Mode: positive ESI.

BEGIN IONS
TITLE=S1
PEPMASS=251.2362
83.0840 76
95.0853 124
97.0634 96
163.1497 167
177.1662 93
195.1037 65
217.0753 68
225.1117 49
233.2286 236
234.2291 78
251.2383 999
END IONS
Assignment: C17H31O+; most likely C17H30O as [M+H]+. No structure assigned. Elutes at 452 s.

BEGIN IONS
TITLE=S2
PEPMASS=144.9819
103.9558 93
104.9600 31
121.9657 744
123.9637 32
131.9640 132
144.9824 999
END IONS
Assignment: Ion formula probably C2H7ClO3P+. A better scan would help confirm this. Elutes at 456 s.

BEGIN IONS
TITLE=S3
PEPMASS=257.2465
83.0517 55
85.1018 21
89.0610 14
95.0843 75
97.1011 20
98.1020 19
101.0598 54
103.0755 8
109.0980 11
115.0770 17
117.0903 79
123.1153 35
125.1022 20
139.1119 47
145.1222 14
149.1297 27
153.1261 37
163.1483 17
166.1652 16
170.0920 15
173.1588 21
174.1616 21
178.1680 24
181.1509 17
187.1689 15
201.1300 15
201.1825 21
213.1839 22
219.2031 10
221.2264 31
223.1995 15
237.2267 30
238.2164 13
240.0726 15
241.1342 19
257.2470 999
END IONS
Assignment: Composition C16H33O2+; not identified further. Elutes at 452 s.

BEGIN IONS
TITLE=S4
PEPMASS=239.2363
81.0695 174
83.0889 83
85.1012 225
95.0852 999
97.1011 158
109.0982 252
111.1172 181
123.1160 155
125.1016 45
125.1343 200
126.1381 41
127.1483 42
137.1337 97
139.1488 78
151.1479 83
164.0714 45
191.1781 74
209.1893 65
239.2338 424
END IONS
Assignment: Tentatively Palmitic acid, CCCCCCCCCCCCCCCC(=O)O or a related isomer (C16H32O2, [M+H-H2O]+). Confidence 0.61. Elutes at 456 s.
Fragment ions: 239.2338 C16H31O+ (precursor); 209.1893 C14H25O+; 191.1781 C14H23+; 151.1479 C11H19+; 139.1488 C10H19+; 127.1483 C9H19+; 123.1160 C9H15+; 111.1172 C8H15+; 97.1011 C7H13+; 95.0852 C7H11+; 85.1012 C6H13+; 81.0695 C6H9+
Possible structures for C16H32O2 [M+H-H2O]+ (probability): Palmitic acid, CCCCCCCCCCCCCCCC(=O)O: 61%; other: 39%

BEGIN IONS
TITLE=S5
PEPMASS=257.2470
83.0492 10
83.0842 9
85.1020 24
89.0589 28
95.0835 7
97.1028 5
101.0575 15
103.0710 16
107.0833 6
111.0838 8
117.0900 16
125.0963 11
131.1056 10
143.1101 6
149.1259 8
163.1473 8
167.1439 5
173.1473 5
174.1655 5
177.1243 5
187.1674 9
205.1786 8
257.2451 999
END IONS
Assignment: C16H33O2+; most likely C16H32O2 as [M+H]+. No structure assigned. Elutes at 456 s.

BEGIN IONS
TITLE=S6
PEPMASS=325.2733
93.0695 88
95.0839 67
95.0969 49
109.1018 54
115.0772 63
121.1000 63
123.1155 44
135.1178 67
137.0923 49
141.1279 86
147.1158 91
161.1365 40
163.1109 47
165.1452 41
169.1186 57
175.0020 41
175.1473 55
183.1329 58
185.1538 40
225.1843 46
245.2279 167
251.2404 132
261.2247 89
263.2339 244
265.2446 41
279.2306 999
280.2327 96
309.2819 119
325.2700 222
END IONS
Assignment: C20H37O3+; most likely C20H36O3 as [M+H]+. No structure assigned. Confidence 0.72. Elutes at 455 s.
Fragment ions: 325.2700 C20H37O3+ (precursor); 279.2306 C18H31O2+; 245.2279 C18H29+; 225.1843 C14H25O2+; 185.1538 C11H21O2+; 175.1473 C13H19+; 163.1109 C11H15O+; 147.1158 C11H15+; 141.1279 C9H17O+; 135.1178 C10H15+; 123.1155 C9H15+; 121.1000 C9H13+; 109.1018 C8H13+; 93.0695 C7H9+

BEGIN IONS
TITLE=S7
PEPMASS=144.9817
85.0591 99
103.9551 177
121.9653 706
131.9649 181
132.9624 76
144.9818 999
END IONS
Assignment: Likely inorganic or metal-containing ion. Confidence 0.80. Elutes at 458 s.

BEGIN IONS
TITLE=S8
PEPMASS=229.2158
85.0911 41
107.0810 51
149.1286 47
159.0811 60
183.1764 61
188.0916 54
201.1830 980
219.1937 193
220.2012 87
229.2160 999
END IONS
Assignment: C14H29O2+; most likely C14H28O2 as [M+H]+. No structure assigned. A better scan would help confirm this. Confidence 0.89. Elutes at 459 s.
Fragment ions: 229.2160 C14H29O2+ (precursor); 201.1830 C12H25O2+
Possible structures for C14H28O2 [M+H]+ (probability): Ethyl dodecanoate, CCCCCCCCCCCC(=O)OCC: 46%; other: 54%

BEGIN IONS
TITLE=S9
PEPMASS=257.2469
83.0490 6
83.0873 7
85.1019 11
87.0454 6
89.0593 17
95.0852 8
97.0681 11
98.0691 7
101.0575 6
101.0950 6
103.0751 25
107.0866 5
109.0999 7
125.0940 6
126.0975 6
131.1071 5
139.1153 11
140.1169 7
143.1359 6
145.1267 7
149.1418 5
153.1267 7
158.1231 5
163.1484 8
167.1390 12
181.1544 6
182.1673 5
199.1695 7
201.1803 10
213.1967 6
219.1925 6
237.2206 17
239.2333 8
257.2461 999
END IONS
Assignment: Composition C16H33O2+; not identified further. Elutes at 455 s.

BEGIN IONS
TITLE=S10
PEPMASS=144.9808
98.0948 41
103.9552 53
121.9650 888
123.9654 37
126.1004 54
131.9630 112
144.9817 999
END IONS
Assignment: Likely inorganic or metal-containing ion. Confidence 0.80. Elutes at 453 s.

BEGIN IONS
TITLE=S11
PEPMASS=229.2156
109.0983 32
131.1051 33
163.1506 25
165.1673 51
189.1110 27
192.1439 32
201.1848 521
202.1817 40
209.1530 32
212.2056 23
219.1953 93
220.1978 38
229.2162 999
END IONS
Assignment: Tentatively Ethyl dodecanoate, CCCCCCCCCCCC(=O)OCC or a related isomer (C14H28O2, [M+H]+). A better scan would help confirm this. Confidence 0.52. Elutes at 458 s.
Fragment ions: 229.2162 C14H29O2+ (precursor); 201.1848 C12H25O2+
Possible structures for C14H28O2 [M+H]+ (probability): Ethyl dodecanoate, CCCCCCCCCCCC(=O)OCC: 35%; other: 65%

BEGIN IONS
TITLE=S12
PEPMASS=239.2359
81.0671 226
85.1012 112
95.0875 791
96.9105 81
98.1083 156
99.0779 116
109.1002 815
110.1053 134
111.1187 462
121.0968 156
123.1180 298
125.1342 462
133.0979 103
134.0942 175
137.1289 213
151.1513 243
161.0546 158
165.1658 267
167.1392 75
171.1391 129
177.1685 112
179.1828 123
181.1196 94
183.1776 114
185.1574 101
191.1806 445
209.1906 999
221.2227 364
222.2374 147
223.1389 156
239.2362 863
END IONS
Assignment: C16H31O+; most likely C16H30O as [M+H]+. No structure assigned. Much of the strong signal is not assigned to this ion. Elutes at 453 s.

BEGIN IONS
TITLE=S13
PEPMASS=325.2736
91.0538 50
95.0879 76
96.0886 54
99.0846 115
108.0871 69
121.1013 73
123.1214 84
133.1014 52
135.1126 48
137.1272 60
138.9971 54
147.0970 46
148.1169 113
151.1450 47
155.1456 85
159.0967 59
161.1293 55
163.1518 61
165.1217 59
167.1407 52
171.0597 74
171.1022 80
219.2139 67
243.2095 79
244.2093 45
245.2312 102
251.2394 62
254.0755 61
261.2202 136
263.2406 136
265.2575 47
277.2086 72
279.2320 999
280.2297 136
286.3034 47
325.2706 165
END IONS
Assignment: C20H37O3+; most likely C20H36O3 as [M+H]+. No structure assigned. Confidence 0.71. Elutes at 451 s.
Fragment ions: 325.2706 C20H37O3+ (precursor); 279.2320 C18H31O2+; 261.2202 C18H29O+; 243.2095 C18H27+; 171.1022 C9H15O3+; 133.1014 C10H13+; 121.1013 C9H13+; 91.0538 C7H7+

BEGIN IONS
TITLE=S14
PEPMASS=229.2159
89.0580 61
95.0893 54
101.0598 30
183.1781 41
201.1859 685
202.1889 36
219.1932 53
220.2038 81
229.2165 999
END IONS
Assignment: Tentatively Ethyl dodecanoate, CCCCCCCCCCCC(=O)OCC or a related isomer (C14H28O2, [M+H]+). A better scan would help confirm this. Confidence 0.63. Elutes at 460 s.
Fragment ions: 229.2165 C14H29O2+ (precursor); 201.1859 C12H25O2+; 101.0598 C5H9O2+
Possible structures for C14H28O2 [M+H]+ (probability): Ethyl dodecanoate, CCCCCCCCCCCC(=O)OCC: 63%; other: 37%

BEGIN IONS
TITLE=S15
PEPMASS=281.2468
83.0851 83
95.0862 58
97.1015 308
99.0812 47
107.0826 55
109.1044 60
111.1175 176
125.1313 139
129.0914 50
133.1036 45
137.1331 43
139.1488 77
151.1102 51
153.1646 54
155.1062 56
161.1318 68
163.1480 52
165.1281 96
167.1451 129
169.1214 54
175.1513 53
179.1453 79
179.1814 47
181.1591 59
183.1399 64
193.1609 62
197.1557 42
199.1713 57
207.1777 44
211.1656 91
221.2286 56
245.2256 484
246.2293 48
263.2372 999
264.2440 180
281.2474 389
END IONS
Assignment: C18H33O2+; most likely C18H32O2 as [M+H]+. No structure assigned. Confidence 0.81. Elutes at 449 s.
Fragment ions: 281.2474 C18H33O2+ (precursor); 263.2372 C18H31O+; 245.2256 C18H29+; 181.1591 C12H21O+; 169.1214 C10H17O2+; 165.1281 C11H17O+; 163.1480 C12H19+; 155.1062 C9H15O2+; 153.1646 C11H21+; 151.1102 C10H15O+; 139.1488 C10H19+; 137.1331 C10H17+; 129.0914 C7H13O2+; 125.1313 C9H17+; 111.1175 C8H15+; 99.0812 C6H11O+; 97.1015 C7H13+; 95.0862 C7H11+; 83.0851 C6H11+

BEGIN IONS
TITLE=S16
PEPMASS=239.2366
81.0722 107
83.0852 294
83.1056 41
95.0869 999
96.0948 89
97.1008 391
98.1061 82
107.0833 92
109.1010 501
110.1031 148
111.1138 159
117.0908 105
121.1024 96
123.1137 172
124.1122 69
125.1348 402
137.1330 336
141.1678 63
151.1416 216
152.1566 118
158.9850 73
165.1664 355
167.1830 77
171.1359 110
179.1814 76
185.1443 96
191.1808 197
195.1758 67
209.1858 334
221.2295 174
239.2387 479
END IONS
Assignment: C16H31O+; most likely C16H30O as [M+H]+. No structure assigned. Elutes at 455 s.

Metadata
Organism: Homo sapiens
Instrument: maXis
Preparation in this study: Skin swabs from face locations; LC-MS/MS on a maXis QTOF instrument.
Material: facial skin swab
Treatment: Colgate facial cleanser
Time: day 1, 24 hours after first use
Dataset: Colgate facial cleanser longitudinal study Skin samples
